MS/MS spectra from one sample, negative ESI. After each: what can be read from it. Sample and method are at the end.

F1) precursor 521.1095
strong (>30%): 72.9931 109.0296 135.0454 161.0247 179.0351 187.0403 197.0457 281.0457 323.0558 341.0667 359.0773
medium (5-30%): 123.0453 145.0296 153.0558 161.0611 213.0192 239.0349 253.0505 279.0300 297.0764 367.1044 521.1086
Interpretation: Candidate ion formulas, none certain: C27H21O11- (100% of fragment height). The first would be C27H22O11 as [M-H]-. If C27H21O11-: peaks explained: 359.0773 C18H15O8-, 341.0667 C18H13O7-, 323.0558 C18H11O6-, 297.0764 C17H13O5-, 281.0457 C16H9O5-, 253.0505 C15H9O4-, 197.0457 C9H9O5-, 187.0403 C11H7O3-, 179.0351 C9H7O4-, 161.0611 C10H9O2-, 161.0247 C9H5O3-, 153.0558 C8H9O3-, 145.0296 C9H5O2-, 135.0454 C8H7O2-, 123.0453 C7H7O2-, 109.0296 C6H5O2-, 72.9931 C2HO3-. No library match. Energy setting: 27.5.

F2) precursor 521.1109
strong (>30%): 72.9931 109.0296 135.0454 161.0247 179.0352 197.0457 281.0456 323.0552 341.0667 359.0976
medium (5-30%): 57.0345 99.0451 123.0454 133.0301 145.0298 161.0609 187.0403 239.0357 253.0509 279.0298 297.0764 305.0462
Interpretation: Low-mass fragments fit 123.0454 C7H7O2-, 109.0296 C6H5O2-, 99.0451 C5H7O2-, 72.9931 C2HO3-, 57.0345 C3H5O-. Formula: undetermined. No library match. Energy setting: 27.5.

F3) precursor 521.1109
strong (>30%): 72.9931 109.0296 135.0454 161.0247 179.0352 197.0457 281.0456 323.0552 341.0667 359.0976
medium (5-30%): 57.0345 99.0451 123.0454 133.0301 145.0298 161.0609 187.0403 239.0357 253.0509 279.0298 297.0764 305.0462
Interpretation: Low-mass fragments fit 123.0454 C7H7O2-, 109.0296 C6H5O2-, 99.0451 C5H7O2-, 72.9931 C2HO3-, 57.0345 C3H5O-. Formula: undetermined. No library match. Energy setting: 27.5.

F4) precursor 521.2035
strong (>30%): 57.0345 [C3H5O-] 149.0246 [C8H5O3-] 165.0559 [C9H9O3-] 411.1815 [C24H27O6-]
medium (5-30%): 59.0138 [C2H3O2-] 99.0453 [C5H7O2-] 101.0246 [C4H5O3-] 135.0455 [C8H7O2-] 150.0324 [C8H6O3-•] 161.0247 [C9H5O3-] 164.0482 179.0350 [C9H7O4-] 195.0665 [C10H11O4-] 329.1394 [C19H21O5-] 341.0145 [C13H9O11-] 371.1505 [C21H23O6-] 396.1577 521.2064 [precursor]
weak (<5%): 81.0347 [C5H5O-] 223.0980 [C12H15O4-] 314.1171 377.1615 [C20H25O7-]
Interpretation: Likely formula C26H34O11 ([M-H]-, ion C26H33O11-). Energy setting: 27.5.

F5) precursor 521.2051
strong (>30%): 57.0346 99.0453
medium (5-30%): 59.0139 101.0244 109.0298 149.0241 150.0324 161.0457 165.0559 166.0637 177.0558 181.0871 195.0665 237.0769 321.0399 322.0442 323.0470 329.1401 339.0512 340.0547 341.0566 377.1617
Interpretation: Low-mass fragments fit 161.0457 C6H9O5-, 109.0298 C6H5O2-, 101.0244 C4H5O3-, 99.0453 C5H7O2-, 59.0139 C2H3O2-, 57.0346 C3H5O-. Formula: undetermined. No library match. Energy setting: 27.5.

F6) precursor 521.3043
strong (>30%): 485.3275 [C30H45O5- (loss of HCl)]
medium (5-30%): 69.9948 135.0446 [C8H7O2-] 161.0247 [C9H5O3-] 162.8372 219.7711 486.3337
Interpretation: Tentative composition C30H46ClO5-. Energy setting: 27.5.
Structure candidates for C30H46O5 [M+Cl]-, most likely first: actinidic acid, C=C1CCC2(C(=O)O)CCC3(C)C(=CCC4C5(C)CC(O)C(O)C(C)(CO)C5CCC43C)C2C1C (0.11); none of these (0.89)

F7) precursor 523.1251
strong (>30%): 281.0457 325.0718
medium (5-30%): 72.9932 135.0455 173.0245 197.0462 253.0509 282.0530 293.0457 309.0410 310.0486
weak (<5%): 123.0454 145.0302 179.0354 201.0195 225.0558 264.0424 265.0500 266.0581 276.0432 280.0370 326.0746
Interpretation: Candidate ion formulas, none certain: C27H23O11- (94% of fragment height). The first would be C27H24O11 as [M-H]-. If C27H23O11-: assigned ions: 325.0718 C18H13O6-, 309.0410 C17H9O6-, 293.0457 C17H9O5-, 281.0457 C16H9O5-, 253.0509 C15H9O4-, 197.0462 C9H9O5-, 179.0354 C9H7O4-, 135.0455 C8H7O2-, 123.0454 C7H7O2-, 72.9932 C2HO3-. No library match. Energy setting: 27.5.

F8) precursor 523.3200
strong (>30%): 487.3444 [C30H47O5- (loss of HCl)]
medium (5-30%): 70.9249 124.9911 181.7799 469.3302
Interpretation: Likely formula C30H48O5 ([M+Cl]-, ion C30H48ClO5-). Class: Prenol lipids. Energy setting: 27.5.
Structure candidates for C30H48O5 [M+Cl]-, most likely first: Asiatic Acid, CC1CCC2(C(=O)O)CCC3(C)C(=CCC4C5(C)CC(O)C(O)C(C)(CO)C5CCC43C)C2C1C (0.30); euscaphic acid, CC1CCC2(C(=O)O)CCC3(C)C(=CCC4C5(C)CC(O)C(O)C(C)(C)C5CCC43C)C2C1(C)O (0.17); bayogenin, CC1(C)CCC2(C(=O)O)CCC3(C)C(=CCC4C5(C)CC(O)C(O)C(C)(CO)C5CCC43C)C2C1 (0.07); none of these (0.46)

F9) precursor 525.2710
strong (>30%): 59.0139 [C2H3O2-]
weak (<5%): 99.0454 [C5H7O2-]
Interpretation: Tentative composition C27H41O10-. Energy setting: 27.5.

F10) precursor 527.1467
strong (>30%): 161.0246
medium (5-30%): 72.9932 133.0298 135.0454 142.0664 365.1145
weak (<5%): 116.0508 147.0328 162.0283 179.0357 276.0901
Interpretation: Low-mass fragments fit 142.0664 C10H8N-, 72.9932 C2HO3-. Candidate ion formulas, none certain: C29H23N2O8- (100% of fragment height). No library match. Energy setting: 27.5.

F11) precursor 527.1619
strong (>30%): 59.0138 [C2H3O2-]
medium (5-30%): 87.0087 [C3H3O3-] 135.0453 [C8H7O2-] 287.0771 [C12H15O8-] 347.0983 [C14H19O10-]
weak (<5%): 71.0139 72.9932 73.0295 96.9600 101.0244 160.0166 161.0240 175.0401 179.0348 197.0460 241.0870 305.0875 [C12H17O9-] 365.1081 407.1180 489.1631
Interpretation: Tentative composition C20H31O16-. Energy setting: 27.5.

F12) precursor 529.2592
strong (>30%): 253.1237 [C17H17O2-] 283.1341 [C18H19O3-]
medium (5-30%): 209.1345 [C16H17-] 224.0842 265.1238 [C18H17O2-] 529.2595 [precursor]
weak (<5%): 196.0894 225.1290 254.1259 266.1281 279.2339 282.1269 284.1385
Interpretation: Tentative composition C33H37O6-. Energy setting: 27.5.

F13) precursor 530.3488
strong (>30%): 69.9062 487.3446 [C30H47O5- (loss of HNCO)]
medium (5-30%): 103.9107 157.0706 170.0223 [C7H6O5-•] 514.0894
Interpretation: Tentative composition C31H48NO6-. Energy setting: 27.5.

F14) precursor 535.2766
strong (>30%): 59.0138 [C2H3O2-] 161.0246 [C9H5O3-] 179.1080 [C11H15O2-] 449.2763 [C22H41O9- (loss of C3H2O3)] 491.2864 [C24H43O10- (loss of CO2)]
medium (5-30%): 71.0140 [C3H3O2-] 72.9933 [C2HO3-] 101.0246 [C4H5O3-] 109.0296 [C6H5O2-] 123.0454 [C7H7O2-] 133.0294 [C8H5O2-] 135.0453 [C8H7O2-] 137.0974 [C9H13O-] 152.0117 153.0195 [C7H5O4-] 167.0352 [C8H7O4-] 179.0352 [C9H7O4-] 205.0871 [C12H13O3-] 287.2228 [C16H31O4-] 297.0616 311.0779 431.2652 [C22H39O8-]
Interpretation: Tentative composition C25H43O12-. Energy setting: 27.5.

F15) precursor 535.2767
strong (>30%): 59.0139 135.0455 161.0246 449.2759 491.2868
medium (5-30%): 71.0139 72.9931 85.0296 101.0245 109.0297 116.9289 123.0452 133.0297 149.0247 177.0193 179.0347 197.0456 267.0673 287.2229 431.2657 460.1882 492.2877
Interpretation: Mass differences fit CO2 to 491.2868, C3H2O3 to 449.2759. Low-mass fragments fit 123.0452 C7H7O2-, 109.0297 C6H5O2-, 101.0245 C4H5O3-, 85.0296 C4H5O2-, 72.9931 C2HO3-, 71.0139 C3H3O2-, 59.0139 C2H3O2-. Formula: undetermined. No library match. Energy setting: 27.5.

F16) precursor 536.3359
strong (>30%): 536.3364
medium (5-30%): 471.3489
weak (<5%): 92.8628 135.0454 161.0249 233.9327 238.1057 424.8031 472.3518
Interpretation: Tentative composition C26H51NO8P-. Energy setting: 27.5.

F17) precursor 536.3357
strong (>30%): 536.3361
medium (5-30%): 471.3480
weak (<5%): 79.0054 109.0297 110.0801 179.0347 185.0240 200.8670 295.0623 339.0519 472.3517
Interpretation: Tentative composition C26H51NO8P-. Energy setting: 27.5.

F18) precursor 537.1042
strong (>30%): 109.0296 [C6H5O2-] 185.0245 295.0613 [C17H11O5-] 339.0510 [C18H11O7-]
medium (5-30%): 72.9931 [C2HO3-] 121.0296 [C7H5O2-] 123.0454 [C7H7O2-] 135.0455 [C8H7O2-] 159.0452 [C10H7O2-] 161.0246 [C9H5O3-] 173.0246 179.0350 [C9H7O4-] 186.0324 [C11H6O3-•] 197.0465 [C9H9O5-] 239.0726 [C15H11O3-] 249.0562 [C16H9O3-] 267.0663 [C16H11O4-] 269.0824 [C16H13O4-] 277.0508 [C17H9O4-] 279.0306 280.0375 296.0653
Interpretation: [M-H]- of C27H22O12; a weak lead is O=C(OC(Cc1ccc(O)c(O)c1)C(=O)O)C1=Cc2cc(O)c(O)cc2C(c2ccc(O)c(O)c2)C1C(=O)O or something close to it. Energy setting: 27.5.
Structure candidates for C27H22O12 [M-H]-, most likely first: O=C(OC(Cc1ccc(O)c(O)c1)C(=O)O)C1=Cc2cc(O)c(O)cc2C(c2ccc(O)c(O)c2)C1C(=O)O (0.09); O=C(O)C=Cc1ccc(O)c(O)c1C(=Cc1ccc(O)c(O)c1)C(=O)OC(Cc1ccc(O)c(O)c1)C(=O)O (0.03); none of these (0.88)

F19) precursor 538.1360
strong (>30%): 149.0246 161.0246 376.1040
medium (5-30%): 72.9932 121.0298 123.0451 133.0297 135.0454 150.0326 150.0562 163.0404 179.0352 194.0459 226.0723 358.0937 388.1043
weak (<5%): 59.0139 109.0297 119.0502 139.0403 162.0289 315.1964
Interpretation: Candidate ion formulas, none certain: C27H24NO11- (98% of fragment height). The first would be C27H25NO11 as [M-H]-. If C27H24NO11-: assigned ions: 388.1043 C19H18NO8-, 376.1040 C18H18NO8-, 358.0937 C18H16NO7-, 226.0723 C10H12NO5-, 194.0459 C9H8NO4-, 179.0352 C9H7O4-, 163.0404 C9H7O3-, 161.0246 C9H5O3-, 150.0562 C8H8NO2-, 149.0246 C8H5O3-, 139.0403 C7H7O3-, 135.0454 C8H7O2-, 133.0297 C8H5O2-, 123.0451 C7H7O2-, 121.0298 C7H5O2-, 109.0297 C6H5O2-, 72.9932 C2HO3-, 59.0139 C2H3O2-. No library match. Energy setting: 27.5.

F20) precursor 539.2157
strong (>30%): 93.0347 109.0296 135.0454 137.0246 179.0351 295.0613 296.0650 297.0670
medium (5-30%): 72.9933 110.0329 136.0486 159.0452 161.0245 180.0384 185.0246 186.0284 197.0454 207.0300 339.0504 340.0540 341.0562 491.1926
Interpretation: Low-mass fragments fit 109.0296 C6H5O2-, 93.0347 C6H5O-, 72.9933 C2HO3-. Formula: undetermined. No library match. Energy setting: 27.5.

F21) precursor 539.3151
strong (>30%): 503.3383 [C30H47O6- (loss of HCl)]
medium (5-30%): 59.0139 [C2H3O2-] 61.9885 135.0448 [C8H7O2-] 161.0247 [C9H5O3-] 485.3273 [C30H45O5- (loss of H3ClO)] 501.3241 504.3393
weak (<5%): 66.0336 78.9098 131.1221 141.0209 179.0355 [C9H7O4-]
Interpretation: Likely formula C30H48O6 ([M+Cl]-, ion C30H48ClO6-). Energy setting: 27.5.

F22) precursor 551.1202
strong (>30%): 72.9932 [C2HO3-] 123.0454 [C7H7O2-] 135.0455 [C8H7O2-] 179.0352 [C9H7O4-] 197.0457 [C9H9O5-] 309.0772 [C18H13O5-]
medium (5-30%): 59.0139 [C2H3O2-] 108.0218 [C6H4O2-•] 134.0383 145.0297 [C9H5O2-] 159.0452 [C10H7O2-] 161.0248 [C9H5O3-] 185.0245 265.0510 [C16H9O4-] 266.0585 [C16H10O4-•] 277.0509 [C17H9O4-] 293.0456 [C17H9O5-] 294.0539 [C17H10O5-•] 317.1754 327.0878 [C18H15O6-] 347.1866 353.0667 [C19H13O7-]
Interpretation: Likely Monomethyl lithospermate, COC(=O)C1c2c(C=CC(=O)OC(Cc3ccc(O)c(O)c3)C(=O)O)ccc(O)c2OC1c1ccc(O)c(O)c1 or a close isomer (C28H24O12, [M-H]-). Energy setting: 27.5.
